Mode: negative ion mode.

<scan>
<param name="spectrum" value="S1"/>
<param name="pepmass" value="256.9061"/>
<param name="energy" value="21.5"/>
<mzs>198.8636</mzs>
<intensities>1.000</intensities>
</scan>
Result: Likely inorganic or metal-containing ion. RT = 104 s

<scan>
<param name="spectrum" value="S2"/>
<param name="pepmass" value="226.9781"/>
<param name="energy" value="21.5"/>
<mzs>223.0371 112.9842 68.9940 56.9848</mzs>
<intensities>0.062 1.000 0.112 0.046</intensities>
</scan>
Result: Likely inorganic or metal-containing ion. RT = 106 s

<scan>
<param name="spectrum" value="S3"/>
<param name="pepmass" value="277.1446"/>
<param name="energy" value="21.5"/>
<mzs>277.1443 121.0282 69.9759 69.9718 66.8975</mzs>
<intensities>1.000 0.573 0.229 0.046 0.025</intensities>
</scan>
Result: Ion C16H21O4-, likely [M-H]- of C16H22O4; structure open. RT = 107 s

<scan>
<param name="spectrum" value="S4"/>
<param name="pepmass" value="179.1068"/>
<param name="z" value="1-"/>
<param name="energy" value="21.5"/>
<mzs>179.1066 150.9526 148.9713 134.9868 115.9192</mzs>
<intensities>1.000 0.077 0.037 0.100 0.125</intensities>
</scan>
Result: Likely inorganic or metal-containing ion. RT = 105 s

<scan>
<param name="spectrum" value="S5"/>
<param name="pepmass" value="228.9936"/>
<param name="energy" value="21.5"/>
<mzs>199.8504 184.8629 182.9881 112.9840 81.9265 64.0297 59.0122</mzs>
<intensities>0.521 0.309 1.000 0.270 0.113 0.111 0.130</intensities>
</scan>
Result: Likely inorganic or metal-containing ion. RT = 106 s

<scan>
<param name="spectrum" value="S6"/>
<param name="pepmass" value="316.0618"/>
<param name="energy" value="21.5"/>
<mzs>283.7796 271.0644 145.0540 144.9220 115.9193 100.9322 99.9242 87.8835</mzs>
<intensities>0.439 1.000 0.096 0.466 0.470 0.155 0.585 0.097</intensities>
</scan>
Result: Likely inorganic or metal-containing ion. RT = 104 s

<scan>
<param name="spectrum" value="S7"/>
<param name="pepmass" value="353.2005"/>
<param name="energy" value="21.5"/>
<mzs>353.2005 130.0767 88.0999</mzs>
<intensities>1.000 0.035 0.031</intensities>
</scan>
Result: Tentative composition C16H33O6S-. This ion alone may not settle the call. RT = 106 s

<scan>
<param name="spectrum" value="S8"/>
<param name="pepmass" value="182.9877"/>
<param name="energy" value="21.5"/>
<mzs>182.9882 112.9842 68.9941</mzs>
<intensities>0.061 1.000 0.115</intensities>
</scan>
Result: Likely inorganic or metal-containing ion. RT = 105 s

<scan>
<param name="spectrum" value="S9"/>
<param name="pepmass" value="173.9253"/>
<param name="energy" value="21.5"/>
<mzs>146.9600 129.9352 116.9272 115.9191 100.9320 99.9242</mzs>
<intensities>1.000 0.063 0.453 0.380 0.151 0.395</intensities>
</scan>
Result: Likely inorganic or metal-containing ion. RT = 104 s

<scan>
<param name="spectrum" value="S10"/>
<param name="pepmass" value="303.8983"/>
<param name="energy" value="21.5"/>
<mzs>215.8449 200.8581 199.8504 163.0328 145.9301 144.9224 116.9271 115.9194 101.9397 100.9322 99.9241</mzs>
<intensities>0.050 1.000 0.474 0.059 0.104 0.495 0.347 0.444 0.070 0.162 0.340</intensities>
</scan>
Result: Likely inorganic or metal-containing ion. RT = 106 s

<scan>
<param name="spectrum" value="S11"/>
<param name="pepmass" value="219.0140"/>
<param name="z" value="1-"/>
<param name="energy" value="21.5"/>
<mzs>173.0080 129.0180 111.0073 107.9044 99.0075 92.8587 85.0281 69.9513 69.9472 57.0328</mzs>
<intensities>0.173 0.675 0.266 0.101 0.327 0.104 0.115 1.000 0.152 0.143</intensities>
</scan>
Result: Tentative composition C7H7O8-. A better scan would help confirm this. RT = 103 s

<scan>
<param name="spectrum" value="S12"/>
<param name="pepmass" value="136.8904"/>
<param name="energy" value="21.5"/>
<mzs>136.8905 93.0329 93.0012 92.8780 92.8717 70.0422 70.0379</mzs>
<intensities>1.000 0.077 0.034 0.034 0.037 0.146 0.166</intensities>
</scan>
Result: Likely inorganic or metal-containing ion. A better scan would help confirm this. RT = 104 s

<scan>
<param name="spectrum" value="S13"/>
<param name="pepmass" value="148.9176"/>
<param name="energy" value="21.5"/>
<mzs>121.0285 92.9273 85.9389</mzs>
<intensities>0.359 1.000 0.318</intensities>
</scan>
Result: Likely inorganic or metal-containing ion. A better scan would help confirm this. RT = 106 s

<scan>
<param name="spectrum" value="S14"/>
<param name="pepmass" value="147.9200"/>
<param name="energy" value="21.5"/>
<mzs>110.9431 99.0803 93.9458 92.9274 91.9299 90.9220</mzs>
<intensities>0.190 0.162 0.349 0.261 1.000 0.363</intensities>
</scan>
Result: Likely inorganic or metal-containing ion. RT = 105 s

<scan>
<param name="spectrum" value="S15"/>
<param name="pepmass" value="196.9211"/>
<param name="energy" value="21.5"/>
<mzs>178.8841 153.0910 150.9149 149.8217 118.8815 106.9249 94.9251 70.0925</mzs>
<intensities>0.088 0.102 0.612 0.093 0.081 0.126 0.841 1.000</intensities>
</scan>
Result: Likely inorganic or metal-containing ion. RT = 104 s

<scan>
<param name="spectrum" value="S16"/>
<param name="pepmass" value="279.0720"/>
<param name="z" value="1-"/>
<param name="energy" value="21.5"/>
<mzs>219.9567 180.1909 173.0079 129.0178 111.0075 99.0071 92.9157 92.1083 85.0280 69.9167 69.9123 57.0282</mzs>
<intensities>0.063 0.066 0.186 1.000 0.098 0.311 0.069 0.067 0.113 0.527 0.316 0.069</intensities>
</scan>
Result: Tentative composition C10H15O9-. A better scan would help confirm this. Much of the strong signal is not assigned to this ion. RT = 106 s

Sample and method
Sample origin: Solanum lycopersicum
MS platform: Thermo Q Exactive Plus Orbitrap
Preparation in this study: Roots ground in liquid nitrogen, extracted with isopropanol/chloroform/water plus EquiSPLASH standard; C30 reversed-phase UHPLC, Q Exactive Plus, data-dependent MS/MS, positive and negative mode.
Strain: Moneymaker
Method: C30 reversed phase, negative mode
Treatment: hypoxia (48 h waterlogging)
Extract: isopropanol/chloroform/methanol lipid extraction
Material: roots
Title: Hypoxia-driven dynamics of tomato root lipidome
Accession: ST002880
